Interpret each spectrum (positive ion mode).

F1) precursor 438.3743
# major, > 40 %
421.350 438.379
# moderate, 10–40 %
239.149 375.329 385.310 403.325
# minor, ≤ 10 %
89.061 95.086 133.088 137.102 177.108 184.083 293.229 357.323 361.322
Precursor loses NH3 to 421.350. Low-mass fragments fit 95.086 C7H11+. Retention time: 1.7 min.

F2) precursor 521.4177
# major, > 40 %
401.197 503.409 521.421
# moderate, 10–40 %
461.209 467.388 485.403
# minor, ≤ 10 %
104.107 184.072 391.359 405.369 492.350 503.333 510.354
Ion formula probably C32H57O5+. Class: Steroids and steroid derivatives. Confidence 0.60. Retention time: 1.9 min.
Candidates for C32H56O5 [M+H]+, with the chance of each: 0.38 CCCCCCCCOC(=O)CCC(C)C1CCC2C3C(O)CC4CC(O)CCC4(C)C3CC(O)C12C; 0.04 CC(C)CCCCCOC(=O)CCC(C)C1CCC2C3C(O)CC4CC(O)CCC4(C)C3CC(O)C12C; 0.58 not listed
Peak formulas, by exact mass: 391.359 C26H47O2+ (loss of C6H10O3); 467.388 C32H51O2+ (loss of 3 H2O); 503.409 C32H55O4+ (loss of H2O); 521.421 C32H57O5+ (precursor)

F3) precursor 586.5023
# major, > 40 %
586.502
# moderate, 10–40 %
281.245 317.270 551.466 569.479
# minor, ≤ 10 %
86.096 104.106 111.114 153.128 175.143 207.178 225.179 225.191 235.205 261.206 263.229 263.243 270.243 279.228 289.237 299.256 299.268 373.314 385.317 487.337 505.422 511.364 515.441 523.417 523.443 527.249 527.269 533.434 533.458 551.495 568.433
Precursor loses NH3 to 569.479, H2O + NH3 to 551.466. Low-mass fragments fit 153.128 C10H17O+, 104.106 C5H14NO+, 86.096 C5H12N+. Possible markers: 104.106 (choline). Retention time: 1.9 min.

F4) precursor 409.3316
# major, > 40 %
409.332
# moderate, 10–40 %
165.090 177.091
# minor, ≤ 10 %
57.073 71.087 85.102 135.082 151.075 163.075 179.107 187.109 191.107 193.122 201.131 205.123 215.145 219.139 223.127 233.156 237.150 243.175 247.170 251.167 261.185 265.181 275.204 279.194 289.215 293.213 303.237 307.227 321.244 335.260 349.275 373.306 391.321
Ion formula probably C25H45O4+. This scan alone may not settle the call. Confidence 0.78. Retention time: 1.9 min.
Peak formulas, by exact mass: 151.075 C9H11O2+; 163.075 C10H11O2+; 177.091 C11H13O2+; 179.107 C11H15O2+; 191.107 C12H15O2+; 193.122 C12H17O2+; 205.123 C13H17O2+; 219.139 C14H19O2+ (loss of C11H26O2); 237.150 C14H21O3+ (loss of C11H24O); 265.181 C16H25O3+ (loss of C9H20O); 293.213 C18H29O3+ (loss of C7H16O); 307.227 C19H31O3+ (loss of C6H14O); 321.244 C20H33O3+ (loss of C5H12O); 335.260 C21H35O3+ (loss of C4H10O); 349.275 C22H37O3+ (loss of C3H8O); 391.321 C25H43O3+ (loss of H2O); 409.332 C25H45O4+ (precursor)

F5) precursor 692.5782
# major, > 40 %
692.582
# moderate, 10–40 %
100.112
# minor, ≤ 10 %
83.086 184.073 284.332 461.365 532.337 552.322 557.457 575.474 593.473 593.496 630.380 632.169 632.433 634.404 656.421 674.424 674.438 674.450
Low-mass fragments fit 100.112 C6H14N+, 83.086 C6H11+. Retention time: 1.9 min.

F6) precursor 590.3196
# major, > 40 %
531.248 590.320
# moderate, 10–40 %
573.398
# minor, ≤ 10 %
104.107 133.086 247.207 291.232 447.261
Probably LPC 22:6, C30H50NO7P, as [M+Na]+. Confidence 0.73. Retention time: 1.3 min.
Peak formulas, by exact mass: 104.107 C5H14NO+; 247.207 C17H27O+; 291.232 C19H31O2+; 531.248 C27H41NaO7P+ (loss of C3H9N); 590.320 C30H50NNaO7P+ (precursor)

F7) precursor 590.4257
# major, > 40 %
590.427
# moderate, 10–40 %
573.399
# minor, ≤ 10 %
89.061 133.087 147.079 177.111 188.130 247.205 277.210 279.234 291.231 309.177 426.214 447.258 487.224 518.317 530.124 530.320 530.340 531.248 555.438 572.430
Ion C31H60NO9+, likely [M+NH4]+ of C31H56O9; structure open. This scan alone may not settle the call. Confidence 0.71. Retention time: 1.5 min.
Candidates for C31H56O9 [M+NH4]+, with the chance of each: 0.25 CCCCCCCCCc1ccc(OCCOCCOCCOCCOCCOCCOCCOCCO)cc1; 0.75 not listed
Peak formulas, by exact mass: 247.205 C17H27O+; 291.231 C19H31O2+; 447.258 C22H39O9+ (loss of C9H21N); 573.399 C31H57O9+ (loss of NH3); 590.427 C31H60NO9+ (precursor)

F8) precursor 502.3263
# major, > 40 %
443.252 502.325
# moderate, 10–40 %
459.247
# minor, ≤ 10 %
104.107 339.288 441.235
Probably LPC O-16:1, C24H50NO6P, as [M+Na]+. Confidence 0.83. Retention time: 1.9 min.
Peak formulas, by exact mass: 104.107 C5H14NO+; 443.252 C21H41NaO6P+ (loss of C3H9N); 502.325 C24H50NNaO6P+ (precursor)

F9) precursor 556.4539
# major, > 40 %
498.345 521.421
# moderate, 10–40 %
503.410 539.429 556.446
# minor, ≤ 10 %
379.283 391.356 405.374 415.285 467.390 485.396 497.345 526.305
Ion formula probably C32H62NO6+. Confidence 0.59. Retention time: 1.5 min.
Candidates for C32H58O6 [M+NH4]+, with the chance of each: 0.34 13,20-dioxodotriacontanedioic acid, O=C(O)CCCCCCCCCCCC(=O)CCCCCCC(=O)CCCCCCCCCCCC(=O)O; 0.66 not listed
Peak formulas, by exact mass: 391.356 C26H47O2+ (loss of C6H15NO4); 405.374 C27H49O2+ (loss of C5H13NO4); 467.390 C32H51O2+ (loss of H11NO4); 503.410 C32H55O4+ (loss of 2 H2O + NH3); 521.421 C32H57O5+ (loss of H2O + NH3); 539.429 C32H59O6+ (loss of NH3)

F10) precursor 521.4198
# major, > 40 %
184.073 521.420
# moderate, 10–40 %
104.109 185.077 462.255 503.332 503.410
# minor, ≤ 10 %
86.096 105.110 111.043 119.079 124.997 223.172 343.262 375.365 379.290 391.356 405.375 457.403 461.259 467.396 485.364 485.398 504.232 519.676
Precursor loses H2O to 503.410, 2 H2O to 485.398, CH2O2 + H2O to 457.403. Retention time: 1.5 min.

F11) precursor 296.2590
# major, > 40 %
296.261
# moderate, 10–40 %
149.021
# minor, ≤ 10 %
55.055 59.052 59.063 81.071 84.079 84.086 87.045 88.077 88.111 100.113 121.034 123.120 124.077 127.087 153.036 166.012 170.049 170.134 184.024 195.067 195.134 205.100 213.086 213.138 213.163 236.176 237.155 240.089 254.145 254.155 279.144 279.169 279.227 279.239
Ion formula probably C18H34NO2+. Retention time: 1.5 min.

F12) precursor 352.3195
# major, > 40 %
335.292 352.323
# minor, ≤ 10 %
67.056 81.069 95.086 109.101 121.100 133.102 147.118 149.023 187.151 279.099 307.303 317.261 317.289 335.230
Ion formula C22H42NO2+; adduct and structure open. This scan alone may not settle the call. Retention time: 2.1 min.

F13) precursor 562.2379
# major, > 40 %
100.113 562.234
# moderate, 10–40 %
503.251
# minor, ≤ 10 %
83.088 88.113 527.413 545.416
Low-mass fragments fit 100.113 C6H14N+. Ranked ion formulas (unconfirmed): C25H41NO11P+ (score 0.14, explains 56%). Retention time: 2.1 min.

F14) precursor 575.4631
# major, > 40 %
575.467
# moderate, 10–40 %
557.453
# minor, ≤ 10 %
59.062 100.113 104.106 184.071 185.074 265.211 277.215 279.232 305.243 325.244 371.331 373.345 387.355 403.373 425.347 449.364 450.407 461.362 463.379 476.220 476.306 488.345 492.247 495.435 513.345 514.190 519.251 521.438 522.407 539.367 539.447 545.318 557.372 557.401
Precursor loses H2O to 557.453. Low-mass fragments fit 104.106 C5H14NO+, 100.113 C6H14N+. Retention time: 1.7 min.

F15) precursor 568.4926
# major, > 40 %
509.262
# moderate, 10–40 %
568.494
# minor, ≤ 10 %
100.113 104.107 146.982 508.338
Low-mass fragments fit 104.107 C5H14NO+, 100.113 C6H14N+. Retention time: 1.5 min.

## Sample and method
Run type: pooled QC
Method: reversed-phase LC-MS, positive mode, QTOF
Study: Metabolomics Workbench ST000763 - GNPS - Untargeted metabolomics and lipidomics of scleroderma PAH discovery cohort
